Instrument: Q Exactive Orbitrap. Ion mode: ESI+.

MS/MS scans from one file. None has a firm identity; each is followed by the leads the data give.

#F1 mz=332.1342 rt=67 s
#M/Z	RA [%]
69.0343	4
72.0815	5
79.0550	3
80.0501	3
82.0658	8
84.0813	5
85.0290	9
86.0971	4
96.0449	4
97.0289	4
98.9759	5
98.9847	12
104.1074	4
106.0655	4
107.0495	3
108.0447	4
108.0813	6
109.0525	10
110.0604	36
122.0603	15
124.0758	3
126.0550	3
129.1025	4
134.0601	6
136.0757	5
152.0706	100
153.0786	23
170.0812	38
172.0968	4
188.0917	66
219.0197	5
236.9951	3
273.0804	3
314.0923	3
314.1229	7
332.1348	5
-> C14H22NO8+; most likely C14H21NO8 as [M+H]+. No structure assigned. Confidence 0.79.
Peaks:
332.1348: C14H22NO8+ precursor
188.0917: C8H14NO4+
170.0812: C8H12NO3+
153.0786: C8H11NO2+•
152.0706: C8H10NO2+
136.0757: C8H10NO+
134.0601: C8H8NO+
122.0603: C7H8NO+
110.0604: C6H8NO+
109.0525: C6H7NO+•
108.0813: C7H10N+
108.0447: C6H6NO+
104.1074: C5H14NO+
97.0289: C5H5O2+
85.0290: C4H5O2+
84.0813: C5H10N+
82.0658: C5H8N+
72.0815: C4H10N+
69.0343: C4H5O+

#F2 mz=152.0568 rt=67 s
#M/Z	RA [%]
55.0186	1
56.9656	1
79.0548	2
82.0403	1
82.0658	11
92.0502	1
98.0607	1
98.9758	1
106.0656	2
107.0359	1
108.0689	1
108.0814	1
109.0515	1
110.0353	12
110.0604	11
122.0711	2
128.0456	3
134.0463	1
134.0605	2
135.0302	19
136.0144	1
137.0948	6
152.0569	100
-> Ion formula C5H6N5O+; adduct and structure open.

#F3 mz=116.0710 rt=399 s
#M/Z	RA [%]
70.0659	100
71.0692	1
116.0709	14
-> [M+H]+ of C5H9NO2: Proline, O=C(O)C1CCCN1. Class: Carboxylic acids and derivatives. Confidence 0.92.
Structure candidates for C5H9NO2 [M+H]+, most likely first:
Proline, O=C(O)C1CCCN1 0.92
none of these 0.08
Peaks:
116.0709: C5H10NO2+ precursor
70.0659: C4H8N+ pyrrolinium (proline/pyrrolidine immonium)
